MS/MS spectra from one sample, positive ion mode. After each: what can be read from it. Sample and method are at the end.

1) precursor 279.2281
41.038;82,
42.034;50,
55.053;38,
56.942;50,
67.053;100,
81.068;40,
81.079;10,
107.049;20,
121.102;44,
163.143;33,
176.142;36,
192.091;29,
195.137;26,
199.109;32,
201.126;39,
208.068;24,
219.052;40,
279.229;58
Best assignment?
Best ion formula, uncertain: C18H31O2+. This scan alone may not settle the call. Confidence 0.86. The spectrum may be mixed. Retention time: 11.2 min. Collision energy 20.
Annotated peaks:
279.229: C18H31O2+ (precursor)
195.137: C12H19O2+ (loss of C6H12)
121.102: C9H13+ (loss of C9H18O2)
107.049: C7H7O+ (loss of C11H24O)
81.068: C6H9+ (loss of C12H22O2)
67.053: C5H7+
55.053: C4H7+
41.038: C3H5+

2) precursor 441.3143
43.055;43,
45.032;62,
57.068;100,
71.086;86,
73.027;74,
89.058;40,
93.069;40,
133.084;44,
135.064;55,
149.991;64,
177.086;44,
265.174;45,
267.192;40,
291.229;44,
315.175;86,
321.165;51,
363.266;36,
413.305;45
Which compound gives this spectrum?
Mass differences fit C6H6 to 363.266. By mass alone: 89.058 C4H9O2+, 73.027 C3H5O2+, 71.086 C5H11+, 57.068 C4H9+, 45.032 C2H5O+, 43.055 C3H7+. Possible markers: 89.058 (polyethylene glycol unit). Retention time: 11.2 min. Collision energy 20.

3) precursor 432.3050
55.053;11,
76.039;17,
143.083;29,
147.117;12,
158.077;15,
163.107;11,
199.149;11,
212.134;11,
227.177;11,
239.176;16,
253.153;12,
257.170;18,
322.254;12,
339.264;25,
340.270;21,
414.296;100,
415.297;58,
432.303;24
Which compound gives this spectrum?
Best ion formula, uncertain: C26H42NO4+. Confidence 0.60. Retention time: 11.2 min. Collision energy 20.
Annotated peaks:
414.296: C26H40NO3+ (loss of H2O)
339.264: C24H35O+ (loss of C2H7NO3)
322.254: C23H32N+ (loss of C3H10O4)
239.176: C18H23+ (loss of C8H19NO4)
227.177: C17H23+
199.149: C15H19+
147.117: C11H15+
143.083: C11H11+
76.039: C2H6NO2+
55.053: C4H7+

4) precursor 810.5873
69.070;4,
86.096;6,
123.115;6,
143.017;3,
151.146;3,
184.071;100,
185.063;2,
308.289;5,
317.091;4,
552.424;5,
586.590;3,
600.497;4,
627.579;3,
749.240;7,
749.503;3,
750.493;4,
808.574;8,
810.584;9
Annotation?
Tentatively the lipid PC 38:4 (C46H84NO8P, [M+H]+). Confidence 0.58. Retention time: 11.3 min. Collision energy 20.
Annotated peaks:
600.497: C38H66NO4+
184.071: C5H15NO4P+
123.115: C9H15+
86.096: C5H12N+
69.070: C5H9+

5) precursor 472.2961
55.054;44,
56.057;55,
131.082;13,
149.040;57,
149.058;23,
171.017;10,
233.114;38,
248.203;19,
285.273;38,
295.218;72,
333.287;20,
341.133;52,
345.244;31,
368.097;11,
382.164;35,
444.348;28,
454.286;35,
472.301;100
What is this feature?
Mass differences fit H2O to 454.286. By mass alone: 55.054 C4H7+. Retention time: 11.3 min. Collision energy 20.

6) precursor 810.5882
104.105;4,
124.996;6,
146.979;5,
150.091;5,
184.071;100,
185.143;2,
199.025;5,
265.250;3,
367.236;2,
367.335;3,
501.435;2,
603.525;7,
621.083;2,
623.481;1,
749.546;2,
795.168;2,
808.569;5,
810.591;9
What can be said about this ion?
C46H85NO8P+; most likely C46H84NO8P as [M+H]+. No structure assigned. Class: Glycerophospholipids. Confidence 0.90. Retention time: 11.2 min. Collision energy 20.
Annotated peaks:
810.591: C46H85NO8P+ (precursor)
184.071: C5H15NO4P+
150.091: C9H12NO+

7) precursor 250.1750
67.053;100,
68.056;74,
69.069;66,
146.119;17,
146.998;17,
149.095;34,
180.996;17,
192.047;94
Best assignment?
Best ion formula, uncertain: C13H25NNaO2+. This ion alone may not settle the call. Confidence 0.61. Retention time: 11.2 min. Collision energy 20.
Annotated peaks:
149.095: C10H13O+ (loss of C3H12NNaO)
146.119: C7H16NO2+ (loss of C6H9Na)
69.069: C5H9+ (loss of C8H16NNaO2)

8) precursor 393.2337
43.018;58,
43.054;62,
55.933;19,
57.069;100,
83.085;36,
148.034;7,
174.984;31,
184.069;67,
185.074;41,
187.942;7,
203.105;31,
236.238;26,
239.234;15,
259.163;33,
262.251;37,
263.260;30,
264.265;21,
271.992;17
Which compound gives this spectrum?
By mass alone: 83.085 C6H11+, 57.069 C4H9+, 43.054 C3H7+, 43.018 C2H3O+. Retention time: 11.2 min. Collision energy 20.

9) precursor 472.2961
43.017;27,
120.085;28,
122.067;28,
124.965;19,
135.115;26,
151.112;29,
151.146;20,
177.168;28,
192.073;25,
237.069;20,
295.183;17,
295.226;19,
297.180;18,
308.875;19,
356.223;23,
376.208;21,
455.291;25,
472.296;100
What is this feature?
By mass alone: 43.017 C2H3O+. Retention time: 11.2 min. Collision energy 20.

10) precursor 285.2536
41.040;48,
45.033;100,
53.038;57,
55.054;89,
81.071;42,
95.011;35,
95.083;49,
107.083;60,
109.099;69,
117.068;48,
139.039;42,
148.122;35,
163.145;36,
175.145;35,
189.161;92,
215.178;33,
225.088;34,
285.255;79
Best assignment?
Best ion formula, uncertain: C21H33+. This scan alone may not settle the call. Confidence 0.77. Retention time: 11.2 min. Collision energy 20.
Annotated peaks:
285.255: C21H33+ (precursor)
215.178: C16H23+ (loss of C5H10)
189.161: C14H21+ (loss of C7H12)
117.068: C9H9+ (loss of C12H24)
109.099: C8H13+ (loss of C13H20)
107.083: C8H11+ (loss of C13H22)
81.071: C6H9+
55.054: C4H7+
53.038: C4H5+
41.040: C3H5+

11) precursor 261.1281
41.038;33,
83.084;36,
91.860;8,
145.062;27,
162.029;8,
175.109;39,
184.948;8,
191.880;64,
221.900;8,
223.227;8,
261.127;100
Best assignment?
By mass alone: 83.084 C6H11+, 41.038 C3H5+. Retention time: 11.2 min. Collision energy 20.

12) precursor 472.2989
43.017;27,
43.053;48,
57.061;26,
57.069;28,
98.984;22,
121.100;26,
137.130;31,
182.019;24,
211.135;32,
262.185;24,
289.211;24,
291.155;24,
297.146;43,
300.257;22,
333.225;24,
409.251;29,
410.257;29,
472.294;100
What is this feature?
Candidate ion formulas, none certain: C23H42N3O7+, score 0.14. By mass alone: 57.069 C4H9+, 43.053 C3H7+, 43.017 C2H3O+. Retention time: 11.2 min. Collision energy 20.

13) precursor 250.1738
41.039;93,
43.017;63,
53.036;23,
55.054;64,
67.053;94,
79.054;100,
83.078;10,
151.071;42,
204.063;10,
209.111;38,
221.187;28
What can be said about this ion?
Candidate ion formulas, none certain: C10H24N3O4+, score 0.12. By mass alone: 55.054 C4H7+, 43.017 C2H3O+, 41.039 C3H5+. Retention time: 11.3 min. Collision energy 20.

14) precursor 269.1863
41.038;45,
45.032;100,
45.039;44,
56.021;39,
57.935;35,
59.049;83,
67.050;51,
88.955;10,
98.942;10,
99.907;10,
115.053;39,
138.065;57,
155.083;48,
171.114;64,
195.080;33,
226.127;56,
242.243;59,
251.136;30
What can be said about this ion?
Best ion formula, uncertain: C19H25O+. This scan alone may not settle the call. Much of the strong signal is not assigned to this ion. The spectrum may be mixed. Retention time: 11.3 min. Collision energy 20.

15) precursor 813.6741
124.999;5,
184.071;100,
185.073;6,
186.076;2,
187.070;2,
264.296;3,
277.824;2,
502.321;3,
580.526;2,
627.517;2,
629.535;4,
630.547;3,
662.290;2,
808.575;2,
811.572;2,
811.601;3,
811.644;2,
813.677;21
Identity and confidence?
Lipid SM 42:2;O2 (C47H93N2O6P, [M+H]+); chains and positions are not fixed. This scan alone may not settle the call. Confidence 0.93. Retention time: 11.2 min. Collision energy 20.
Annotated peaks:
813.677: C47H94N2O6P+ (precursor)
629.535: C36H74N2O4P+ (loss of C11H20O2)
184.071: C5H15NO4P+

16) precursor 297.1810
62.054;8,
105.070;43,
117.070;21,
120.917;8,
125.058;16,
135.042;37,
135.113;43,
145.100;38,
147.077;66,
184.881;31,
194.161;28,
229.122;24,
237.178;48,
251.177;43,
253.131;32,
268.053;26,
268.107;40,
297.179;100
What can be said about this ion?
Candidate ion formulas, none certain: C15H25N2O4+, score 0.38. Mass differences fit CH2O2 to 251.177. Retention time: 11.3 min. Collision energy 20.

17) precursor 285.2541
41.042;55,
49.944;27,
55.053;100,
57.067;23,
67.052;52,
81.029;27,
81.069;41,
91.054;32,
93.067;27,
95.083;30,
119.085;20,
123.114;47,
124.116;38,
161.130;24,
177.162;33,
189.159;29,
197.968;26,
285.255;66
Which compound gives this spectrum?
Best ion formula, uncertain: C21H33+. This scan alone may not settle the call. Much of the strong signal is not assigned to this ion. Retention time: 11.2 min. Collision energy 20.

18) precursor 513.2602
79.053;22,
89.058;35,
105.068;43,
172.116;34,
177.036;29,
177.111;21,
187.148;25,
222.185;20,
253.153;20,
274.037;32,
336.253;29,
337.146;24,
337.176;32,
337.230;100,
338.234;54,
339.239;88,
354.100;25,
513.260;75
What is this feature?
Mass differences fit C6H8O6 to 337.230. By mass alone: 89.058 C4H9O2+. Possible markers: 89.058 (polyethylene glycol unit). Retention time: 11.2 min. Collision energy 20.

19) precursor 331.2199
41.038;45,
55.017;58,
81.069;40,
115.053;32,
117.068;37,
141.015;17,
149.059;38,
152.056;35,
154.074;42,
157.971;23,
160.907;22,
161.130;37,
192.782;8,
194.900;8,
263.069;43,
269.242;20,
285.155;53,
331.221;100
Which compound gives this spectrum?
Candidate ion formulas, none certain: C16H31N2O5+, score 0.35. By mass alone: 55.017 C3H3O+, 41.038 C3H5+. The spectrum may be mixed. Retention time: 11.2 min. Collision energy 20.

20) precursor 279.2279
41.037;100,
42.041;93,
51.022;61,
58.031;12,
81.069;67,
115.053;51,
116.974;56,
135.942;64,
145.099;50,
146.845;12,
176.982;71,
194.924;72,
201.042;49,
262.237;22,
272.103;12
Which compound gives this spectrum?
Best ion formula, uncertain: C18H31O2+. This scan alone may not settle the call. Much of the strong signal is not assigned to this ion. Retention time: 11.2 min. Collision energy 20.

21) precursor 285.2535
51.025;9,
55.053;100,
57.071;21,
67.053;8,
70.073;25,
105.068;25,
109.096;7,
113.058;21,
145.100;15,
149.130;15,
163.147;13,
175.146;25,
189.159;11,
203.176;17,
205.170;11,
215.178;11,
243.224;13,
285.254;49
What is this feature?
Best ion formula, uncertain: C21H33+. This scan alone may not settle the call. Confidence 0.77. Retention time: 11.2 min. Collision energy 20.
Annotated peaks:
285.254: C21H33+ (precursor)
215.178: C16H23+ (loss of C5H10)
175.146: C13H19+ (loss of C8H14)
163.147: C12H19+ (loss of C9H14)
145.100: C11H13+ (loss of C10H20)
105.068: C8H9+ (loss of C13H24)
67.053: C5H7+
57.071: C4H9+
55.053: C4H7+

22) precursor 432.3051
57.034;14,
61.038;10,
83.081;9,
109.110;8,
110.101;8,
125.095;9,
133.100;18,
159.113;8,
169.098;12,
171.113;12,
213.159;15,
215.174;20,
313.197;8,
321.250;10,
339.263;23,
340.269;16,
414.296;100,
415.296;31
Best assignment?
Best ion formula, uncertain: C26H42NO4+. Confidence 0.65. Retention time: 11.2 min. Collision energy 20.
Annotated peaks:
414.296: C26H40NO3+ (loss of H2O)
339.263: C24H35O+ (loss of C2H7NO3)
169.098: C13H13+
133.100: C10H13+
125.095: C8H13O+
57.034: C3H5O+

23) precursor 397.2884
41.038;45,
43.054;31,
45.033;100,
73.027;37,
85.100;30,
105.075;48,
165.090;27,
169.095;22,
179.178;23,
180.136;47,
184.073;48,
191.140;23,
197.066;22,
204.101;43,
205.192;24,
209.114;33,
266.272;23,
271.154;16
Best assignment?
By mass alone: 85.100 C6H13+, 73.027 C3H5O2+, 45.033 C2H5O+, 43.054 C3H7+, 41.038 C3H5+. Retention time: 11.3 min. Collision energy 20.

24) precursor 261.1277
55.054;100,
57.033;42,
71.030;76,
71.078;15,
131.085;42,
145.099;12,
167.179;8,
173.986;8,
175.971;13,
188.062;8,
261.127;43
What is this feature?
By mass alone: 57.033 C3H5O+, 55.054 C4H7+. Retention time: 11.2 min. Collision energy 20.

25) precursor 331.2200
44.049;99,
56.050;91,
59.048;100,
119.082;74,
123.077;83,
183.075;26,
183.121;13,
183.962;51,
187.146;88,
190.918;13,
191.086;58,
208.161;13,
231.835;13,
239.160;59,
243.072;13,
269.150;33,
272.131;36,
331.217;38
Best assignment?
Candidate ion formulas, none certain: C16H31N2O5+, score 0.26. By mass alone: 59.048 C3H7O+, 56.050 C3H6N+, 44.049 C2H6N+. The spectrum may be mixed. Retention time: 11.2 min. Collision energy 20.

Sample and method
Organism: Homo sapiens
Instrument: Bruker TIMS tof MS
Material: urine
Extract: FASP filtrate
Run details: factor: Metabolite peak Area; sample source: Urine; chromatography: Reversed phase; Bruker Intensity Solo 1.8 C18-2 (2.1 × 100 mm 1.8 μm 90 Å)
Study: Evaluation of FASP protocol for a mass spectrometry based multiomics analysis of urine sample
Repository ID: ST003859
